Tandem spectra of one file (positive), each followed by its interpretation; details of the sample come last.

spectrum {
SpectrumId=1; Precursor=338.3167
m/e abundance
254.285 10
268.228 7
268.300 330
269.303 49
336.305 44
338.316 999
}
Candidate ion formulas, none certain: C20H40N3O+ (score 0.33, explains 39%). tR 333 s.

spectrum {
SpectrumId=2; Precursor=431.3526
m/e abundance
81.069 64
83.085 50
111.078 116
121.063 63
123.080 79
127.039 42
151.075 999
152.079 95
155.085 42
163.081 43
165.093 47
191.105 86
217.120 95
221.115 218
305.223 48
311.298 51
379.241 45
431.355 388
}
Ion formula probably C28H47O3+. tR 350 s.
Fragment ions: 81.069: C6H9+; 83.085: C6H11+; 121.063: C8H9O+; 123.080: C8H11O+; 127.039: C6H7O3+; 151.075: C9H11O2+; 155.085: C12H11+; 191.105: C12H15O2+; 221.115: C13H17O3+; 431.355: C28H47O3+ (precursor)

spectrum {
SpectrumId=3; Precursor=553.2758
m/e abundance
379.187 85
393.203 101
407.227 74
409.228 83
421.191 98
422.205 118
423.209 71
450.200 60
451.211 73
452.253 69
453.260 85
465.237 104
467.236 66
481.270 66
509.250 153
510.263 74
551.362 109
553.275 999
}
Not annotated. tR 325 s.

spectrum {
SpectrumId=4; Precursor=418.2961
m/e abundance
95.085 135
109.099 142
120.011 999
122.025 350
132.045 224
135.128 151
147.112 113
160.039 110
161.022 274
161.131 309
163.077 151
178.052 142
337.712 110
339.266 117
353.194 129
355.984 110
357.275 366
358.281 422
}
Low-mass fragments fit 161.131 C12H17+, 147.112 C6H15N2O2+, 95.085 C7H11+. tR 325 s.

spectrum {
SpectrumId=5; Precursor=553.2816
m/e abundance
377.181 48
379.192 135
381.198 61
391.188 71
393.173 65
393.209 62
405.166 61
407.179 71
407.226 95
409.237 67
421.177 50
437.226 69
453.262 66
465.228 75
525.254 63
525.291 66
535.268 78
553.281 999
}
Mass differences fit H2O to 535.268. tR 320 s.

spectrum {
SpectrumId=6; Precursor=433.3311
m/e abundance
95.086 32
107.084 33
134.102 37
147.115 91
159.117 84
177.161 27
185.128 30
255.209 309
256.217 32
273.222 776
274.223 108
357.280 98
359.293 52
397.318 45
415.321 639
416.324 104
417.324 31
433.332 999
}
Composition C27H45O4+; not identified further. A better scan would help confirm this. tR 317 s.

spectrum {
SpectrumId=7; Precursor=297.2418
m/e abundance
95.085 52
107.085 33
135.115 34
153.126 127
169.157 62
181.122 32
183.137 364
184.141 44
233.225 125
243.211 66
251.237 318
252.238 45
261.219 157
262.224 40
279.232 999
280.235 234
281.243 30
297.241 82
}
C18H33O3+; most likely C18H32O3 as [M+H]+. No structure assigned. tR 324 s.
Fragment ions: 95.085: C7H11+; 153.126: C10H17O+; 169.157: C11H21O+; 183.137: C11H19O2+; 233.225: C17H29+ loss of CH2O2 + H2O; 261.219: C18H29O+ loss of 2 H2O; 279.232: C18H31O2+ loss of H2O; 297.241: C18H33O3+ (precursor)

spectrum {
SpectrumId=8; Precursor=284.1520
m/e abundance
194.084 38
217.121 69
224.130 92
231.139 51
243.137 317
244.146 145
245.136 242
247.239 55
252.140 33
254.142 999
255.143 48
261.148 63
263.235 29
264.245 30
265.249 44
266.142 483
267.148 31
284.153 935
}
Mass differences fit CH2O to 254.142. Candidate ion formulas, none certain: C14H23ClN3O+ (score 0.56, explains 54%); C13H23N3O2P+ (score 0.15, explains 60%). The first would be C14H22ClN3O as [M+H]+. Assuming C14H23ClN3O+: peaks explained: 266.142 C14H21ClN3+, 254.142 C13H21ClN3+, 244.146 C13H23ClNO+. tR 344 s.

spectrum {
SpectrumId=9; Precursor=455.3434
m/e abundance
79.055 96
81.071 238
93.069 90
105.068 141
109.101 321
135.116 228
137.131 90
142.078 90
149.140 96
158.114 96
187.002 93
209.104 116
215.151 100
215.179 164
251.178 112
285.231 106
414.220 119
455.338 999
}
Low-mass fragments fit 137.131 C10H17+, 135.116 C10H15+, 109.101 C8H13+, 93.069 C7H9+. tR 337 s.

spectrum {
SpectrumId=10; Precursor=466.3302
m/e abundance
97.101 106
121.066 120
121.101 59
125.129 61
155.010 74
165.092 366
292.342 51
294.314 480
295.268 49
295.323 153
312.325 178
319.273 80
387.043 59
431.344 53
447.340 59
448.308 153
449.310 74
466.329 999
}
Ion formula probably C23H49NO6P+. Class: Glycerophospholipids. tR 339 s.
Fragment ions: 97.101: C7H13+; 121.101: C9H13+; 155.010: C3H8O5P+; 294.314: C20H40N+; 312.325: C20H42NO+; 466.329: C23H49NO6P+ (precursor)

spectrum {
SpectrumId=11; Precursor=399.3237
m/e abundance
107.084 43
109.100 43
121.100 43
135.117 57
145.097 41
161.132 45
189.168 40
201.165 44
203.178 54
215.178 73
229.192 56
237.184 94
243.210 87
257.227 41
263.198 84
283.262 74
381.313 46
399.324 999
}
Ion formula probably C27H43O2+. tR 318 s.
Fragment ions: 109.100: C8H13+; 121.100: C9H13+; 135.117: C10H15+; 161.132: C12H17+; 203.178: C15H23+; 215.178: C16H23+; 237.184: C15H25O2+; 243.210: C18H27+; 263.198: C17H27O2+; 283.262: C18H35O2+; 381.313: C27H41O+ loss of H2O; 399.324: C27H43O2+ (precursor)

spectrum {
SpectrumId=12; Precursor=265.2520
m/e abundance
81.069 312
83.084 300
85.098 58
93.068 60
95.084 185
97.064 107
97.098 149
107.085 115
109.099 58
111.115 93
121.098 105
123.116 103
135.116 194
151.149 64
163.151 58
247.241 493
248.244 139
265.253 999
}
Composition C18H33O+; not identified further. A better scan would help confirm this. tR 327 s.
Fragment ions: 81.069: C6H9+; 97.064: C6H9O+; 107.085: C8H11+; 123.116: C9H15+; 135.116: C10H15+; 247.241: C18H31+ loss of H2O; 265.253: C18H33O+ (precursor)

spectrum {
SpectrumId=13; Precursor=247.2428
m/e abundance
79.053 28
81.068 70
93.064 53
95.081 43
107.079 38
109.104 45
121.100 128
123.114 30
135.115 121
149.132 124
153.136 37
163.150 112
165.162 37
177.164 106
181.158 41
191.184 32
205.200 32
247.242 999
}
Ion formula probably C18H31+. A better scan would help confirm this. tR 331 s.

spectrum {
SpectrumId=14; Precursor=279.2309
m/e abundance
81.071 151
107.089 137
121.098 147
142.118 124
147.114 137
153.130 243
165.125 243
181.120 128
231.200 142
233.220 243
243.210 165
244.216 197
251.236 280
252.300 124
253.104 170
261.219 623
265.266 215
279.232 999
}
Composition C18H31O2+; not identified further. Much of the strong signal is not assigned to this ion. tR 325 s.

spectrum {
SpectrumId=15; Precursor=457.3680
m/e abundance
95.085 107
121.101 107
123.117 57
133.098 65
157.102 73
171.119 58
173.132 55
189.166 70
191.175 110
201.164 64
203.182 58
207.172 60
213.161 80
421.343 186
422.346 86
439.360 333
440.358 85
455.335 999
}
Composition C30H49O3+; not identified further. Much of the strong signal is not assigned to this ion. tR 335 s.

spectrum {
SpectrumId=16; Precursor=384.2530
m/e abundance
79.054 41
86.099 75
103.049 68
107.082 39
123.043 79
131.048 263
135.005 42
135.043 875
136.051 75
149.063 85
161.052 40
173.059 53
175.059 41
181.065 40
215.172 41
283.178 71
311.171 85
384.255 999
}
Low-mass fragments fit 103.049 C3H7N2O2+. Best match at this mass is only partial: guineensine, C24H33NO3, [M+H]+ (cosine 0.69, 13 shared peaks). tR 352 s.

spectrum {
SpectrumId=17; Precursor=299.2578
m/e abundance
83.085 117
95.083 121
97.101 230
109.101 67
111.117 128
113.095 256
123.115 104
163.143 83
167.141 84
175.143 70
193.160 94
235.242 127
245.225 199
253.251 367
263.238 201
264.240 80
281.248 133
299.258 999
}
Composition C18H35O3+; not identified further. A better scan would help confirm this. tR 336 s.
Possible structures for C18H34O3 [M+H]+ (probability): 0.23 FA 18:1+1O, CCCCCCCCC1OC1CCCCCCCC(=O)O; 0.77 something else
Fragment ions: 83.085: C6H11+; 97.101: C7H13+; 109.101: C8H13+; 111.117: C8H15+; 113.095: C7H13O+; 123.115: C9H15+; 245.225: C18H29+ loss of 3 H2O; 253.251: C17H33O+ loss of CH2O2; 299.258: C18H35O3+ (precursor)

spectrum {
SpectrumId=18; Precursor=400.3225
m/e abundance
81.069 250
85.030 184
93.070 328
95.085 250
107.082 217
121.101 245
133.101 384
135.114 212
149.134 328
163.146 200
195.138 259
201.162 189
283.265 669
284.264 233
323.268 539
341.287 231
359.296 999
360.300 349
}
Composition C26H42NO2+; not identified further. A better scan would help confirm this. tR 316 s.

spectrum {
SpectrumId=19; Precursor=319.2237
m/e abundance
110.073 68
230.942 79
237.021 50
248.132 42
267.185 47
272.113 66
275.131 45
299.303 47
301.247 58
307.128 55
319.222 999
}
Composition C18H32NaO3+; not identified further. This ion alone may not settle the call. tR 318 s.

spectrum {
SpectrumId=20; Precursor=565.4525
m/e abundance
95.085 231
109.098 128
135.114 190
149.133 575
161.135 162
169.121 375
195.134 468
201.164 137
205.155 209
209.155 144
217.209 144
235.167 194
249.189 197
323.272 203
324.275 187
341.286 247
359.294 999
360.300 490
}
Low-mass fragments fit 95.085 C7H11+. tR 315 s.

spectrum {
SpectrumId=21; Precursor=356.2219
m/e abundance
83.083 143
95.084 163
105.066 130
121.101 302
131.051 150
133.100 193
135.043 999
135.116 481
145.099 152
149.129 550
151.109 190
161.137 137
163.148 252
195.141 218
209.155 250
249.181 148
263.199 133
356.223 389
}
Composition C22H30NO3+; not identified further. A better scan would help confirm this. tR 312 s.

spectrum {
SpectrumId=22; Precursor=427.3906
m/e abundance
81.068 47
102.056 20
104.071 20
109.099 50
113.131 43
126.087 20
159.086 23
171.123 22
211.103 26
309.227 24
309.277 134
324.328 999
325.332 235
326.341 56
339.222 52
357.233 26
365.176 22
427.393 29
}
Ion formula probably C25H51N2O3+. A better scan would help confirm this. tR 332 s.

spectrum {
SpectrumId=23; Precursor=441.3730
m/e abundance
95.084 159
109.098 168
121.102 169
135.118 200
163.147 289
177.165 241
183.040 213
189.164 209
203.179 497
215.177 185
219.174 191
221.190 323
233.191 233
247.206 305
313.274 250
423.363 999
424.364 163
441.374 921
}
Low-mass fragments fit 163.147 C12H19+, 95.084 C7H11+. tR 338 s.

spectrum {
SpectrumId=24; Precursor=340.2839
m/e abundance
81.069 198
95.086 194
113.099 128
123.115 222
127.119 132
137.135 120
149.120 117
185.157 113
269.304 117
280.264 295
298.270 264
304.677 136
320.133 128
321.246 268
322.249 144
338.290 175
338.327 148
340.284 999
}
Ion formula probably C20H38NO3+. Much of the strong signal is not assigned to this ion. tR 346 s.

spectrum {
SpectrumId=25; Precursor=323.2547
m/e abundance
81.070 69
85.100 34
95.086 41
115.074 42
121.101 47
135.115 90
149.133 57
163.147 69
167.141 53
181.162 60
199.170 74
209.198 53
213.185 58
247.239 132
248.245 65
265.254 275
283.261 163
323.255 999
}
Ion formula probably C18H36NaO3+. tR 327 s.
Fragment ions: 81.070: C6H9+; 85.100: C6H13+; 95.086: C7H11+; 121.101: C9H13+; 163.147: C12H19+; 167.141: C11H19O+; 213.185: C13H25O2+; 283.261: C18H35O2+ loss of HNaO; 323.255: C18H36NaO3+ (precursor)

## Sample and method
Species: Homo sapiens
MS platform: maXis
Study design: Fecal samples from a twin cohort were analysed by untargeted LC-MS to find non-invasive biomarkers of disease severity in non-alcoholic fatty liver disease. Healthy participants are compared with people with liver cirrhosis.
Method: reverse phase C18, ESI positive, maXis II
Material: feces
Extract: methanol-water (1:1)
Clinical group: healthy
Dataset: twin study
Repository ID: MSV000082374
